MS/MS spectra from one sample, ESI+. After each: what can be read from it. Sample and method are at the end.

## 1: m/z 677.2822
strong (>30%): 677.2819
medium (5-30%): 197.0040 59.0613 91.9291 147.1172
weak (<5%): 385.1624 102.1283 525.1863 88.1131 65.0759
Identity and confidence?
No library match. No formula scored well. Low-mass fragments fit 102.1283 C6H16N+, 88.1131 C5H14N+, 59.0613 C2H7N2+. Eluted at 5.4 min.

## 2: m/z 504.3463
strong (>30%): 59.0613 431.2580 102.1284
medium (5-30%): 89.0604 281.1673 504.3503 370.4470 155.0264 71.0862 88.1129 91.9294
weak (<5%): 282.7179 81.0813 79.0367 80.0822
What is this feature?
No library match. No formula scored well. Low-mass fragments fit 102.1284 C6H16N+, 89.0604 C4H9O2+, 88.1129 C5H14N+, 71.0862 C5H11+, 59.0613 C2H7N2+. Commonly read as 89.0604 (polyethylene glycol unit), though other structures fit. Eluted at 5.5 min.

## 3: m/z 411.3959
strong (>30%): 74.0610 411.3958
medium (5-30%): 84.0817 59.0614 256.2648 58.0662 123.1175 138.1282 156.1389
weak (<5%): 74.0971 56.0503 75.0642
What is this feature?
Ion C25H51N2O2+, likely [M+H]+ of C25H50N2O2; structure open. Confidence 0.82. Eluted at 5.6 min.
Assigned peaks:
- 411.3958: precursor
- 256.2648: C16H34NO+
- 156.1389: C9H18NO+
- 138.1282: C9H16N+
- 123.1175: C9H15+
- 84.0817: C5H10N+
- 74.0971: C4H12N+
- 74.0610: C3H8NO+
- 59.0614: C2H7N2+
- 58.0662: C3H8N+
- 56.0503: C3H6N+
Structure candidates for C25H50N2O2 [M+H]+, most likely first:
- 0.50 CCCCCCCCCCCCCCCC(=O)NC1CC(C)(C)N(O)C(C)(C)C1
- 0.07 CCCCCCCCCCCC(=O)N(CCCC)C1CC(C)(C)N(O)C(C)(C)C1
- 0.43 something else

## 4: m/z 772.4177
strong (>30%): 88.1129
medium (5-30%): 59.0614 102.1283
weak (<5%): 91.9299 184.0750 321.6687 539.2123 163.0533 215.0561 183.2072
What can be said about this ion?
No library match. No formula scored well. Low-mass fragments fit 102.1283 C6H16N+, 88.1129 C5H14N+, 59.0614 C2H7N2+. Eluted at 5.7 min.

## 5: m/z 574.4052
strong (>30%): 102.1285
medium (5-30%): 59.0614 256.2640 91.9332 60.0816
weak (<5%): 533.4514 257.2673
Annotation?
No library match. No formula scored well. Low-mass fragments fit 102.1285 C6H16N+, 60.0816 C3H10N+, 59.0614 C2H7N2+. Eluted at 5.7 min.

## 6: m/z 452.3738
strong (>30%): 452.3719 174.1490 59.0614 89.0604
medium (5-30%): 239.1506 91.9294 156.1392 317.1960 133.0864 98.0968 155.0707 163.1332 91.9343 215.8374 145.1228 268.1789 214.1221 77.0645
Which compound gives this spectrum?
Ion formula probably C25H51NNaO4+. Another ion of the same compound would help confirm this. Confidence 0.58. Eluted at 5.8 min.
Assigned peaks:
- 452.3719: precursor
- 174.1490: C9H20NO2+
- 163.1332: C8H19O3+
- 156.1392: C9H18NO+
- 155.0707: C8H11O3+
- 145.1228: C8H17O2+
- 98.0968: C6H12N+

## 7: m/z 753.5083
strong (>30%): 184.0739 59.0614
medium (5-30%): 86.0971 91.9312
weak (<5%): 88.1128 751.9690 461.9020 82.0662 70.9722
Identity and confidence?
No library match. No formula scored well. Low-mass fragments fit 86.0971 C5H12N+, 59.0614 C2H7N2+. Eluted at 5.8 min.

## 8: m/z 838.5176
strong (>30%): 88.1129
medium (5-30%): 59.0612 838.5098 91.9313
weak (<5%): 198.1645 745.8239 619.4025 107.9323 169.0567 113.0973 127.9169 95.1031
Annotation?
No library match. No formula scored well. Low-mass fragments fit 88.1129 C5H14N+, 59.0612 C2H7N2+. Eluted at 5.8 min.

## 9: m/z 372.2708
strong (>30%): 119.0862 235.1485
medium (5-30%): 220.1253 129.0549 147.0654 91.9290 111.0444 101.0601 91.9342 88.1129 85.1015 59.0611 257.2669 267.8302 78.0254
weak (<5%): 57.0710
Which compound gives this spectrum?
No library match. Tentative formulas, best first: C27H34N+ (50% of fragment height). If C27H34N+: fragments: 235.1485 C18H19+, 119.0862 C9H11+, 88.1129 C5H14N+, 85.1015 C6H13+, 57.0710 C4H9+. Eluted at 5.8 min.

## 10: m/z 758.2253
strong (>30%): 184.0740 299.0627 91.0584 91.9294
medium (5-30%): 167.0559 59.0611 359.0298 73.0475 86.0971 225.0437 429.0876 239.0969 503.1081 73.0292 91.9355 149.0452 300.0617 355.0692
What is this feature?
Likely siloxane background ion. Confidence 0.95. Eluted at 5.8 min.

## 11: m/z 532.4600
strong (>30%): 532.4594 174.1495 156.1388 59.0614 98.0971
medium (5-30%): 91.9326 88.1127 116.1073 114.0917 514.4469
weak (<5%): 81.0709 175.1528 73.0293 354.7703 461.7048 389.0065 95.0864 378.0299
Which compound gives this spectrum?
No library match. No formula scored well. Low-mass fragments fit 98.0971 C6H12N+, 88.1127 C5H14N+, 81.0709 C6H9+, 59.0614 C2H7N2+. Eluted at 5.9 min.

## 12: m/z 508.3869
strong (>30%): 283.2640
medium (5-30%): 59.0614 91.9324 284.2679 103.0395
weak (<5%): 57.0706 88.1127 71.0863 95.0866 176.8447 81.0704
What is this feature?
[M+NH4]+ of C26H50O8; probably CCCCCCCCCCCCCCCC(=O)OCCOCCOCCOCCOCC(=O)O or a near isomer. Confidence 0.72. Eluted at 5.9 min.
Assigned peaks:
- 283.2640: C18H35O2+
- 103.0395: C4H7O3+
Structure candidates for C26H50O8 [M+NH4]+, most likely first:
- 0.72 CCCCCCCCCCCCCCCC(=O)OCCOCCOCCOCCOCC(=O)O
- 0.28 something else

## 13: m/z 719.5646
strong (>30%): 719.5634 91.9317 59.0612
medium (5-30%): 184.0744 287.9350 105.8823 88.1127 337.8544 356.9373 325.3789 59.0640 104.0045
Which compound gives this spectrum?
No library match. No formula scored well. Low-mass fragments fit 88.1127 C5H14N+, 59.0612 C2H7N2+. Eluted at 5.9 min.

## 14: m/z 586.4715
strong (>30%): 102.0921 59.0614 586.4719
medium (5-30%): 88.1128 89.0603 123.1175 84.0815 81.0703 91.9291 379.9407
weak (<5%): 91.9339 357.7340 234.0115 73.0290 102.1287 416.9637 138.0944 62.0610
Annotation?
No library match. No formula scored well. Low-mass fragments fit 123.1175 C9H15+, 89.0603 C4H9O2+, 88.1128 C5H14N+, 84.0815 C5H10N+, 81.0703 C6H9+, 59.0614 C2H7N2+. Eluted at 6.0 min.

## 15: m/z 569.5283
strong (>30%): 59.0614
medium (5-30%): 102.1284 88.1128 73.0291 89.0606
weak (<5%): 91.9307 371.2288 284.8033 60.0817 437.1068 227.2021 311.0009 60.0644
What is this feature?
Ion formula probably C34H69N2O4+. Another ion of the same compound would help confirm this. Confidence 0.84. Eluted at 6.0 min.
Assigned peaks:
- 102.1284: C6H16N+
- 88.1128: C5H14N+
- 73.0291: C3H5O2+
- 59.0614: C2H7N2+

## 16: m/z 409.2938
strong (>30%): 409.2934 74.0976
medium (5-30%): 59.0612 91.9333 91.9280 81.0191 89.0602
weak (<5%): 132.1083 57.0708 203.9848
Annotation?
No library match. No formula scored well. Low-mass fragments fit 89.0602 C4H9O2+, 74.0976 C4H12N+, 59.0612 C2H7N2+, 57.0708 C4H9+. Eluted at 6.1 min.

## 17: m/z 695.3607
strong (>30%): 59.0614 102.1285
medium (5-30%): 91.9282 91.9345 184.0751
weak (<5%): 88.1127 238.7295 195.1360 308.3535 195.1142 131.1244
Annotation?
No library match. No formula scored well. Low-mass fragments fit 102.1285 C6H16N+, 59.0614 C2H7N2+. Eluted at 6.2 min.

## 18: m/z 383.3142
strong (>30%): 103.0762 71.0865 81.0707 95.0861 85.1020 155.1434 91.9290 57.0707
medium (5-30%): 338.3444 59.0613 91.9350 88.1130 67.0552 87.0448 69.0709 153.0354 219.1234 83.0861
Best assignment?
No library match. No formula scored well. Low-mass fragments fit 95.0861 C7H11+, 88.1130 C5H14N+, 87.0448 C4H7O2+, 85.1020 C6H13+, 83.0861 C6H11+, 81.0707 C6H9+, 71.0865 C5H11+, 69.0709 C5H9+, 67.0552 C5H7+, 59.0613 C2H7N2+, 57.0707 C4H9+. Eluted at 6.3 min.

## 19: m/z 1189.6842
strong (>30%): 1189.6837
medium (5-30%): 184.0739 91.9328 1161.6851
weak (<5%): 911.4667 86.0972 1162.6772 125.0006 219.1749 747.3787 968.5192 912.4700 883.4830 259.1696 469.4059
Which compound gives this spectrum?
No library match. No formula scored well. Mass differences fit HCN to 1162.6772. Low-mass fragments fit 86.0972 C5H12N+. Eluted at 6.4 min.

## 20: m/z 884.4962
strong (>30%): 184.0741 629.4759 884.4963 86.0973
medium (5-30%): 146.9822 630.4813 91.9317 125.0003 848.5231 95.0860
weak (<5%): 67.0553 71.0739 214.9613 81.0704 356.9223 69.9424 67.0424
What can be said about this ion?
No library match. No formula scored well. Low-mass fragments fit 95.0860 C7H11+, 86.0973 C5H12N+. Eluted at 6.5 min.

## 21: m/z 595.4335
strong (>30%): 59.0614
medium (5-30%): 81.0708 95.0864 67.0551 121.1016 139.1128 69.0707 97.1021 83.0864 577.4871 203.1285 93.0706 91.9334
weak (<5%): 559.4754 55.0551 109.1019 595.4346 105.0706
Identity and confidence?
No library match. Tentative formulas, best first: C33H59N2O7+ (85% of fragment height). Low-mass fragments fit 121.1016 C9H13+, 97.1021 C7H13+, 95.0864 C7H11+, 93.0706 C7H9+, 83.0864 C6H11+, 81.0708 C6H9+, 69.0707 C5H9+, 67.0551 C5H7+, 59.0614 C2H7N2+. Eluted at 6.6 min.

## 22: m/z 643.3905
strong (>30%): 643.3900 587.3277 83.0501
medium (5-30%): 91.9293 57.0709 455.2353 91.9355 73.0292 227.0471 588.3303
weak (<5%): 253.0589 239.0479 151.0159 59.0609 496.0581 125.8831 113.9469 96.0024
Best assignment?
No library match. No formula scored well. Mass differences fit C4H8 to 587.3277. Low-mass fragments fit 73.0292 C3H5O2+, 59.0609 C2H7N2+, 57.0709 C4H9+. Eluted at 6.6 min.

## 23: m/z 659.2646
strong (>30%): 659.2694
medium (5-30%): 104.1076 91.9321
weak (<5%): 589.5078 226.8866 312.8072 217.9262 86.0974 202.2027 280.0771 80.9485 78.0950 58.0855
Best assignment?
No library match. No formula scored well. Low-mass fragments fit 104.1076 C5H14NO+, 86.0974 C5H12N+. Commonly read as 104.1076 (choline), though other structures fit. Eluted at 6.7 min.

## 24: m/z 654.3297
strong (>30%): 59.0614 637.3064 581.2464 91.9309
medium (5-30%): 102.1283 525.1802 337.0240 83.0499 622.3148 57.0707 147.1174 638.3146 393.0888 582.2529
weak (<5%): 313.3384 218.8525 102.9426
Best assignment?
Ion formula probably C33H54NO8P2+. A better scan would help confirm this. Confidence 0.77. Eluted at 6.8 min.
Assigned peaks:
- 637.3064: C33H51O8P2+ loss of NH3
- 622.3148: C32H50NO7P2+ loss of CH4O
- 581.2464: C29H43O8P2+ loss of C4H11N
- 525.1802: C25H35O8P2+
- 393.0888: C15H23O8P2+
- 147.1174: C11H15+
- 83.0499: C5H7O+
- 57.0707: C4H9+

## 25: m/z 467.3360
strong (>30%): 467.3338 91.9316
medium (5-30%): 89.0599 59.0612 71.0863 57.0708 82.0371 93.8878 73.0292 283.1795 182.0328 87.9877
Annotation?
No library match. No formula scored well. Low-mass fragments fit 89.0599 C4H9O2+, 73.0292 C3H5O2+, 71.0863 C5H11+, 59.0612 C2H7N2+, 57.0708 C4H9+. Commonly read as 89.0599 (polyethylene glycol unit), though other structures fit. Eluted at 6.9 min.

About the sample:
Sample origin: Homo sapiens
Instrument: Q-Exactive
Preparation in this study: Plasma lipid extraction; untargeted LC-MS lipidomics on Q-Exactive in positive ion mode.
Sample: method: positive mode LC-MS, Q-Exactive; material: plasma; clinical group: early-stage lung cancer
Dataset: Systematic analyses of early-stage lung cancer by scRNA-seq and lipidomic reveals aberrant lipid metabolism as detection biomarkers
